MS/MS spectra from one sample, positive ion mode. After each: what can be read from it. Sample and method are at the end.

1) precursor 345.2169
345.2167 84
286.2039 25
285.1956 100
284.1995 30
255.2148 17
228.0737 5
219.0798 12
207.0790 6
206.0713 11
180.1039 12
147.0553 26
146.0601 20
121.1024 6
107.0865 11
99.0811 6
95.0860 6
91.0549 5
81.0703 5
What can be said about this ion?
C20H29N2O3+; most likely C20H28N2O3 as [M+H]+. No structure assigned. Confidence 0.80. Retention 4.5 min.
Peaks: m/z 81.0703 C6H9+; m/z 91.0549 C7H7+; m/z 95.0860 C7H11+; m/z 99.0811 C6H11O+; m/z 107.0865 C8H11+; m/z 146.0601 C9H8NO+; m/z 147.0553 C8H7N2O+; m/z 284.1995 C19H26NO+; m/z 285.1956 C18H25N2O+; m/z 286.2039 C18H26N2O+•; m/z 345.2167 precursor

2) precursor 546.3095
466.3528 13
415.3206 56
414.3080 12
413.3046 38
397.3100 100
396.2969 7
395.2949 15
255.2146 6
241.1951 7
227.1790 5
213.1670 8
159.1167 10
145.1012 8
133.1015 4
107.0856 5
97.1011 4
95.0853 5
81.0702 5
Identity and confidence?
Ion formula probably C27H48NO8S+. This scan alone may not settle the call. Retention 4.6 min.

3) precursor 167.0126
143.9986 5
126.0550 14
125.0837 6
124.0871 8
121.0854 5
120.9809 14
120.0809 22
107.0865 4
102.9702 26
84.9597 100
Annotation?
Likely calcium adduct ion: CaC5H7N2O2+. This scan alone may not settle the call. Confidence 0.87. Retention 4.5 min.

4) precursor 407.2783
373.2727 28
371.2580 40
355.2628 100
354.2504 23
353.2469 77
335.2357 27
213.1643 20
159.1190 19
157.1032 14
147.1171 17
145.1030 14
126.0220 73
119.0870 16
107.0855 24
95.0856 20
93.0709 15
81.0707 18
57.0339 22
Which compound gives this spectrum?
The ion is C24H39O5+. Retention 4.6 min.

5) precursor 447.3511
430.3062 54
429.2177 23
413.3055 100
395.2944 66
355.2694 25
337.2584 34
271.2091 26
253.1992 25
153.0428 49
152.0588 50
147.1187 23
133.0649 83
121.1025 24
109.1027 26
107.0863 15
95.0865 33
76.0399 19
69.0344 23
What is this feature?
Small ions: 107.0863 C8H11+, 95.0865 C7H11+, 76.0399 C2H6NO2+, 69.0344 C4H5O+. Retention 4.5 min.

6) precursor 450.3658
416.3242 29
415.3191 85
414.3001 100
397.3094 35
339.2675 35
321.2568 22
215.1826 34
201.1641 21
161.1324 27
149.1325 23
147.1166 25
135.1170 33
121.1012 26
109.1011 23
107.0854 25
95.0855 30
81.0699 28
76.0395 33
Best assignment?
Small ions: 161.1324 C12H17+, 149.1325 C11H17+, 147.1166 C11H15+, 135.1170 C10H15+, 121.1012 C9H13+, 109.1011 C8H13+, 107.0854 C8H11+, 95.0855 C7H11+, 81.0699 C6H9+, 76.0395 C2H6NO2+. Retention 4.5 min.

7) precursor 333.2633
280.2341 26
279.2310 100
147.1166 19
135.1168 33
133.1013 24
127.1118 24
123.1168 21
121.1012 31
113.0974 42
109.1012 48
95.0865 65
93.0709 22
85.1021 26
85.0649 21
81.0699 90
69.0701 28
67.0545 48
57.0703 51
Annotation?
C18H37O5+; most likely C18H36O5 as [M+H]+. No structure assigned. Confidence 0.97. Retention 4.5 min.
Ranked candidates for C18H36O5 [M+H]+: 9,11,12-trihydroxyoctadecanoic acid, CCCCCCC(O)C(O)CC(O)CCCCCCCC(=O)O: 9%; 10,11,12-trihydroxyoctadecanoic acid, CCCCCCC(O)C(O)C(O)CCCCCCCCC(=O)O: 6%; 9,10,12-trihydroxyoctadecanoic acid, CCCCCCC(O)CC(O)C(O)CCCCCCCC(=O)O: 5%; something else: 80%
Peaks: m/z 57.0703 C4H9+; m/z 67.0545 C5H7+; m/z 69.0701 C5H9+; m/z 81.0699 C6H9+; m/z 85.0649 C5H9O+; m/z 85.1021 C6H13+; m/z 93.0709 C7H9+; m/z 95.0865 C7H11+; m/z 109.1012 C8H13+; m/z 121.1012 C9H13+; m/z 123.1168 C9H15+; m/z 127.1118 C8H15O+; m/z 133.1013 C10H13+; m/z 135.1168 C10H15+; m/z 147.1166 C11H15+; m/z 279.2310 C18H31O2+

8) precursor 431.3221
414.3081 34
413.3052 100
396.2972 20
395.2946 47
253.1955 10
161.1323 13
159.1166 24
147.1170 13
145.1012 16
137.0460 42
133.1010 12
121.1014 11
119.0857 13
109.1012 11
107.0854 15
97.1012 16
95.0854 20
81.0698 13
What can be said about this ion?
Small ions: 161.1323 C12H17+, 159.1166 C12H15+, 147.1170 C11H15+, 145.1012 C11H13+, 133.1010 C10H13+, 121.1014 C9H13+, 119.0857 C9H11+, 109.1012 C8H13+, 107.0854 C8H11+, 97.1012 C7H13+, 95.0854 C7H11+, 81.0698 C6H9+. Retention 4.5 min.

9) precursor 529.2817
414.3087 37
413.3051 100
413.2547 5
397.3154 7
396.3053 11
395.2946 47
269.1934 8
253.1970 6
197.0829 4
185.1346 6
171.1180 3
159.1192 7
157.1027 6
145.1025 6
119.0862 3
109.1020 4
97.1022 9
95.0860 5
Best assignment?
The ion is C27H45O8S+. Retention 4.5 min.

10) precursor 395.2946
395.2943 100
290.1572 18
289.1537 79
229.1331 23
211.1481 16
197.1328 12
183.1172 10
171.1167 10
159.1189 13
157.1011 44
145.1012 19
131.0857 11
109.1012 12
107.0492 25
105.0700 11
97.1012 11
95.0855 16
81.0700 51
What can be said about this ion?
The ion is C27H39O2+. Likely class: Steroids and steroid derivatives. Confidence 0.97. Retention 4.5 min.
Ranked candidates for C27H40O3 [M+H-H2O]+: Calcipotriol, C=C1C(=CC=C2CCCC3(C)C2CCC3C(C)C=CC(O)C2CC2)CC(O)CC1O: 14%; something else: 86%
Peaks: m/z 81.0700 C6H9+; m/z 95.0855 C7H11+; m/z 97.1012 C7H13+; m/z 105.0700 C8H9+; m/z 107.0492 C7H7O+; m/z 109.1012 C8H13+; m/z 131.0857 C10H11+; m/z 145.1012 C11H13+; m/z 157.1011 C12H13+; m/z 171.1167 C13H15+; m/z 183.1172 C14H15+; m/z 197.1328 C15H17+; m/z 211.1481 C16H19+; m/z 395.2943 precursor

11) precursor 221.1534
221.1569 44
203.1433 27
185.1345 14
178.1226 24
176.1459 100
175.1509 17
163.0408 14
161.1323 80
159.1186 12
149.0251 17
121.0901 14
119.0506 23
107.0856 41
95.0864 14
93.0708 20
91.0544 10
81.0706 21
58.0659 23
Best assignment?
The ion is C14H21O2+. Retention 4.6 min.

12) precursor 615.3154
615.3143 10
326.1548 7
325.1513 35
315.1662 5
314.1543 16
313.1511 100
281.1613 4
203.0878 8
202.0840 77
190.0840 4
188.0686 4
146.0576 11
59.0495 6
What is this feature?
Likely Urobilinogen, CCC1=C(C)C(Cc2[nH]c(Cc3[nH]c(CC4NC(=O)C(C)=C4CC)c(C)c3CCC(=O)O)c(CCC(=O)O)c2C)NC1=O (C33H44N4O6, [M+Na]+). Likely class: Tetrapyrroles and derivatives. Confidence 0.73. Retention 4.5 min.
Ranked candidates for C33H44N4O6 [M+Na]+: Urobilinogen, CCC1=C(C)C(Cc2[nH]c(Cc3[nH]c(CC4NC(=O)C(C)=C4CC)c(C)c3CCC(=O)O)c(CCC(=O)O)c2C)NC1=O: 73%; CCC1=C(C)C(Cc2[nH]c(Cc3[nH]c(CC4NC(=O)C(CC)=C4C)c(C)c3CCC(=O)O)c(CCC(=O)O)c2C)NC1=O: 8%; something else: 19%
Peaks: m/z 59.0495 C3H7O+; m/z 146.0576 C7H9NNaO+; m/z 188.0686 C9H11NNaO2+; m/z 190.0840 C9H13NNaO2+; m/z 202.0840 C10H13NNaO2+; m/z 615.3143 precursor

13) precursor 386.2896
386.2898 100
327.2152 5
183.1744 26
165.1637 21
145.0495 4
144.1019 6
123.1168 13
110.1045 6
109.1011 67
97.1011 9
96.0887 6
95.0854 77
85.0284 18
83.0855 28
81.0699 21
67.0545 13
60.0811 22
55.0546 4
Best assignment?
C21H40NO5+; most likely C21H39NO5 as [M+H]+. No structure assigned. Confidence 0.84. Retention 4.5 min.
Peaks: m/z 55.0546 C4H7+; m/z 60.0811 C3H10N+; m/z 67.0545 C5H7+; m/z 81.0699 C6H9+; m/z 83.0855 C6H11+; m/z 85.0284 C4H5O2+; m/z 95.0854 C7H11+; m/z 97.1011 C7H13+; m/z 109.1011 C8H13+; m/z 123.1168 C9H15+; m/z 144.1019 C7H14NO2+; m/z 145.0495 C6H9O4+; m/z 165.1637 C12H21+; m/z 183.1744 C12H23O+; m/z 327.2152 C18H31O5+; m/z 386.2898 precursor

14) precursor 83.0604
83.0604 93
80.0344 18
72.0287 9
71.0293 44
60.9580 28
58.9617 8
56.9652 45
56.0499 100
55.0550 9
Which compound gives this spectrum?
The ion is C4H7N2+. This scan alone may not settle the call. Retention 4.6 min.

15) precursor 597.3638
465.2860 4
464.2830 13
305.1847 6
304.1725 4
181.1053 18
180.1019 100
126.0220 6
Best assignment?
[M+H]+ of C33H48N4O6; best candidate, uncertain: Stercobilinogen, CCC1C(=O)NC(Cc2[nH]c(Cc3[nH]c(CC4NC(=O)C(C)C4CC)c(C)c3CCC(=O)O)c(CCC(=O)O)c2C)C1C. Likely class: Tetrapyrroles and derivatives. Confidence 0.69. Retention 4.6 min.
Ranked candidates for C33H48N4O6 [M+H]+: Stercobilinogen, CCC1C(=O)NC(Cc2[nH]c(Cc3[nH]c(CC4NC(=O)C(C)C4CC)c(C)c3CCC(=O)O)c(CCC(=O)O)c2C)C1C: 69%; something else: 31%
Peaks: m/z 180.1019 C10H14NO2+; m/z 305.1847 C17H25N2O3+; m/z 464.2830 C32H36N2O+•

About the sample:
Organism or sample type: Mus musculus
Acquired on: Q-Exactive
Preparation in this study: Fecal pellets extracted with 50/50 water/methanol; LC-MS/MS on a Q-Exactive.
Dose: 8 weeks
Time: collection 15
Setting: On counter
Medium: high-fat diet
Latitude and longitude as deposited: 32.84 N, 117.26 W
Extract: 50/50 water/methanol
Treatment: room air control
Material: feces
Genotype: LDLR knockout
Cage: 3
Study: Mouse Fecal Metabolites
